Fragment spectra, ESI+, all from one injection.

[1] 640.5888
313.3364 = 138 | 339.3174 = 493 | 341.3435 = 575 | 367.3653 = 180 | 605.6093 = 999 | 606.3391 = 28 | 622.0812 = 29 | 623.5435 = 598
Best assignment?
Ion formula probably C39H78NO5+. Much of the strong signal is not assigned to this ion. RT 24.4 min.

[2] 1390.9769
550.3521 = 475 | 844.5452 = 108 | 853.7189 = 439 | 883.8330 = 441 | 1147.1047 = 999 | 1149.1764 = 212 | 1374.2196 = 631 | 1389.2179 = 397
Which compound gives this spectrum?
Ion formula probably C75H142NO17P2+. This scan alone may not settle the call. RT 24.7 min.

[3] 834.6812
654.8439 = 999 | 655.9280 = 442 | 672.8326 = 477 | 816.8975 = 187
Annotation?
Composition C48H93NNaO8+; not identified further. Another ion of the same compound would help confirm this. RT 24.6 min.

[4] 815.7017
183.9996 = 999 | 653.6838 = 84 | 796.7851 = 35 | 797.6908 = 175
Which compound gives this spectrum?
Ion formula probably C47H96N2O6P+. RT 24.8 min.

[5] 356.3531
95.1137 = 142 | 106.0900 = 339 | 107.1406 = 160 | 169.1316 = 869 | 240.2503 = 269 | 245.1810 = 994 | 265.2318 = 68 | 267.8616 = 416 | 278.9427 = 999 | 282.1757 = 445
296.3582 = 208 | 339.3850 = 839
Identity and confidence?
Composition C22H46NO2+; not identified further. Much of the strong signal is not assigned to this ion. RT 24.8 min.

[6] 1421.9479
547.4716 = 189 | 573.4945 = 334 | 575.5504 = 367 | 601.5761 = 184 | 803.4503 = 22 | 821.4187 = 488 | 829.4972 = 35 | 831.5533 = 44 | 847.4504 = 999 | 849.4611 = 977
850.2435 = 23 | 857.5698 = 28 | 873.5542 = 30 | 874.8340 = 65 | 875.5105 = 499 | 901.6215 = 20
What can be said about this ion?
Ion formula probably C77H140NaO17P2+. Another ion of the same compound would help confirm this. Much of the strong signal is not assigned to this ion. RT 24.8 min.

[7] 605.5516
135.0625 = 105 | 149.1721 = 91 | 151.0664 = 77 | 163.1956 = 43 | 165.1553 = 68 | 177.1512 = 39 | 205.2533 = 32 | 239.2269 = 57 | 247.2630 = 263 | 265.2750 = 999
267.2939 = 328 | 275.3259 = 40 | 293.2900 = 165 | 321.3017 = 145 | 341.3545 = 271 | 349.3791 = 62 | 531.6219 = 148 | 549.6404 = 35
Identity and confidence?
Ion formula probably C39H73O4+. This scan alone may not settle the call. Much of the strong signal is not assigned to this ion. RT 24.5 min.

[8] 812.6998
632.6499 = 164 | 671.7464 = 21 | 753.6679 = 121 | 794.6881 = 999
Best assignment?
C48H94NO8+; most likely C48H93NO8 as [M+H]+. No structure assigned. This scan alone may not settle the call. Estimated probability 0.92. RT 24.6 min.
Fragment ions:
- 794.6881 C48H92NO7+ (H2O lost)

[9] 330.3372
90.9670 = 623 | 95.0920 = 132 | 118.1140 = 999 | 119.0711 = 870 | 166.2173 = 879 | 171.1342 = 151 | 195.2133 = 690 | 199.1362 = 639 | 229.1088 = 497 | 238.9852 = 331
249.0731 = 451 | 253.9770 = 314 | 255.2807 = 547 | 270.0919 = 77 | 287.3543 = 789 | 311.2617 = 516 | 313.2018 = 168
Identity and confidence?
Ion formula probably C20H44NO2+. Much of the strong signal is not assigned to this ion. RT 24.9 min.

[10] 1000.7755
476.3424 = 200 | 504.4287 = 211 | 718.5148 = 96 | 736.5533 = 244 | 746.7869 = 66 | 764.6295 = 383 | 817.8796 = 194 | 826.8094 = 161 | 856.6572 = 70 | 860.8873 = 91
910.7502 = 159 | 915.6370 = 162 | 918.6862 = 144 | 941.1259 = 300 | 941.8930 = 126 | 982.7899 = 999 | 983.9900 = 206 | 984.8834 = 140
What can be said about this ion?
Ion formula probably C60H107NO8P+. This scan alone may not settle the call. RT 25.0 min.

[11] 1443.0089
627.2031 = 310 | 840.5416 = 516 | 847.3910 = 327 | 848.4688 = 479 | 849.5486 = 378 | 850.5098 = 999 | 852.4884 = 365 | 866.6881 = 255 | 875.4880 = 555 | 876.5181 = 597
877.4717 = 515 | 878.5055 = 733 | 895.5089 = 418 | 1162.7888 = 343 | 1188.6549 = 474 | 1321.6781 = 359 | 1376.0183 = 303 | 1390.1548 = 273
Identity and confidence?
Ion formula probably C79H146NO17P2+. Much of the strong signal is not assigned to this ion. RT 24.8 min.

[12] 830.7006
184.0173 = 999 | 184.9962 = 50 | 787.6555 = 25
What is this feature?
Ion formula probably C48H97NO7P+. This scan alone may not settle the call. RT 25.0 min.

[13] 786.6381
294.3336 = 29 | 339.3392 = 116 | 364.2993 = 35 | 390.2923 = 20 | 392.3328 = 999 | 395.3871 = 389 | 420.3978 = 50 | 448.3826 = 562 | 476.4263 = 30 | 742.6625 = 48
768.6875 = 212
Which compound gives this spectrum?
Tentatively the lipid PE 40:0 (C45H90NO8P, [M+H-H2O]+). Estimated probability 0.63. RT 25.1 min.
Fragment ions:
- 392.3328 C28H42N+

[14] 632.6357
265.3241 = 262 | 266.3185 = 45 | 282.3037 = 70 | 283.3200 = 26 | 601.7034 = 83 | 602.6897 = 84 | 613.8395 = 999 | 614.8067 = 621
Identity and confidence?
Reads as inorganic or metal-containing ion. Estimated probability 0.65. RT 24.6 min.

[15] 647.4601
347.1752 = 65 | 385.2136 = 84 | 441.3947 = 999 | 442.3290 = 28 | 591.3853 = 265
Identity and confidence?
Composition C42H64O3P+; not identified further. This scan alone may not settle the call. Much of the strong signal is not assigned to this ion. RT 24.9 min.

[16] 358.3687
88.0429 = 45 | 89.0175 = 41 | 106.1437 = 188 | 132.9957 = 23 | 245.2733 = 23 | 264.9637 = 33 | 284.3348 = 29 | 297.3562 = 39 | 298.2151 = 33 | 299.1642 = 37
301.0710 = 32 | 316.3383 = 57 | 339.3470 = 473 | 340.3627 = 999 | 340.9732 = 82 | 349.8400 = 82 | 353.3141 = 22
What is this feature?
Ion formula probably C22H48NO2+. RT 24.7 min.

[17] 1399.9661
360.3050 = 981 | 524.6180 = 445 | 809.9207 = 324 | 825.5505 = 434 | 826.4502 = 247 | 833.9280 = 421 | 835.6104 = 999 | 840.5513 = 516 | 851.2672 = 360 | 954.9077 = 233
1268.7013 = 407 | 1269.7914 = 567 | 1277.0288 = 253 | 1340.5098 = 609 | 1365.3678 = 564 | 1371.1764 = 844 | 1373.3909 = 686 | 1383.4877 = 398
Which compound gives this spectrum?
Ion formula probably C77H141O17P2+. Another ion of the same compound would help confirm this. Much of the strong signal is not assigned to this ion. RT 24.8 min.

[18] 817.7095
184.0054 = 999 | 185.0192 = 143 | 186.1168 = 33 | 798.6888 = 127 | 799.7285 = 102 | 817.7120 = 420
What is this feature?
Ion formula probably C47H96N2O6P+. The selected precursor is its M+2 isotope peak. RT 24.6 min.

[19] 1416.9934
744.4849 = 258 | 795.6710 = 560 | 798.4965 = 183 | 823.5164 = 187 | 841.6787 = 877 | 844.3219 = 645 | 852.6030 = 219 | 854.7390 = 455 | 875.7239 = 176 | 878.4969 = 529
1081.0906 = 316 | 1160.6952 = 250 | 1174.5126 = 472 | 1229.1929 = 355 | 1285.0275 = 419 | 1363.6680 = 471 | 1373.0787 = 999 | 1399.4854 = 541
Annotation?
Ion formula probably C77H144NO17P2+. This scan alone may not settle the call. RT 24.7 min.

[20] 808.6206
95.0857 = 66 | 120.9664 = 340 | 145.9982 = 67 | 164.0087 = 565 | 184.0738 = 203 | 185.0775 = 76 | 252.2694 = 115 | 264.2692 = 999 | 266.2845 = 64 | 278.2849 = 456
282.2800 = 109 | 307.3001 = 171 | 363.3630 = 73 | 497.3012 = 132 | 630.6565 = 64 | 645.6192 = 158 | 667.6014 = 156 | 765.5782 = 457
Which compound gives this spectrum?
Ion formula probably C47H87NO7P+. This scan alone may not settle the call. Estimated probability 0.63. RT 25.0 min.
Fragment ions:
- 645.6192 C43H81O3+
- 630.6565 C43H84NO+
- 363.3630 C25H47O+
- 307.3001 C21H39O+
- 282.2800 C18H36NO+
- 278.2849 C19H36N+
- 266.2845 C18H36N+
- 264.2692 C18H34N+
- 252.2694 C17H34N+
- 184.0738 C5H15NO4P+
- 95.0857 C7H11+

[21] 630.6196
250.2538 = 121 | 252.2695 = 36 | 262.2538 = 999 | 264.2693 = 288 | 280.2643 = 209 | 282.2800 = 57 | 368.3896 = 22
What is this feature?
Tentatively the lipid Cer 42:2;O2 (C42H81NO3, [M+H-H2O]+). Estimated probability 0.65. RT 24.8 min.
Fragment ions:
- 282.2800 C18H36NO+
- 280.2643 C18H34NO+
- 264.2693 C18H34N+
- 262.2538 C18H32N+
- 250.2538 C17H32N+

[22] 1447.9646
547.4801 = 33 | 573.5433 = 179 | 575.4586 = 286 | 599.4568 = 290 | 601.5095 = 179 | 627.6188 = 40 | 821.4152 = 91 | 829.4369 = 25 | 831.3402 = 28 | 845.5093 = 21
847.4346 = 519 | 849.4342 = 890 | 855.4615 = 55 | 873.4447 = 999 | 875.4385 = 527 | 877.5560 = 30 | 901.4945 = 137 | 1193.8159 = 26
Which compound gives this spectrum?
Ion formula probably C79H142NaO17P2+. Another ion of the same compound would help confirm this. Much of the strong signal is not assigned to this ion. RT 24.9 min.

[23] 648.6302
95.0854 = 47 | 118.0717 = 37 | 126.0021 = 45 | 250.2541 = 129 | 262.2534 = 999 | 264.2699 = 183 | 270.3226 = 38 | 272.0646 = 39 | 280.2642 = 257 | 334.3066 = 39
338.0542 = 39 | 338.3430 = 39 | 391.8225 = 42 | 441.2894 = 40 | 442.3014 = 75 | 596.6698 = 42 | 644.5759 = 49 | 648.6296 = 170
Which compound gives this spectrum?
C42H82NO3+; most likely C42H81NO3 as [M+H]+. No structure assigned. This scan alone may not settle the call. Estimated probability 0.93. RT 24.8 min.
Fragment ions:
- 648.6296 C42H82NO3+ (precursor)
- 280.2642 C18H34NO+
- 264.2699 C18H34N+
- 262.2534 C18H32N+
- 250.2541 C17H32N+
- 95.0854 C7H11+

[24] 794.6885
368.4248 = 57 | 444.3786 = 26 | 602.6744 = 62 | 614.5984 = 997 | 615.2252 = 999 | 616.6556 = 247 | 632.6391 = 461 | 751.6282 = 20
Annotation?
Composition C48H92NO7+; not identified further. This scan alone may not settle the call. RT 24.6 min.

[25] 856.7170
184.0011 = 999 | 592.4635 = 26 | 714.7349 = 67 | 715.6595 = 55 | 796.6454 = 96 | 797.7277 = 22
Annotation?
Ion formula probably C50H99NO7P+. This scan alone may not settle the call. Estimated probability 0.72. RT 24.9 min.
Fragment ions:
- 715.6595 C47H87O4+
- 184.0011 C3H7NO6P+

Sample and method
Species: Homo sapiens
Instrument: LTQ Orbitrap Velos
Study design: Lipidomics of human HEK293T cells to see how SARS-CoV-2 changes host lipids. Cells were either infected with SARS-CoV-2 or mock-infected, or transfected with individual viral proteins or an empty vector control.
Treatment: viral protein ORF3a plasmid
Time: 48 h
Material: cells
Strain: HEK293T
Project: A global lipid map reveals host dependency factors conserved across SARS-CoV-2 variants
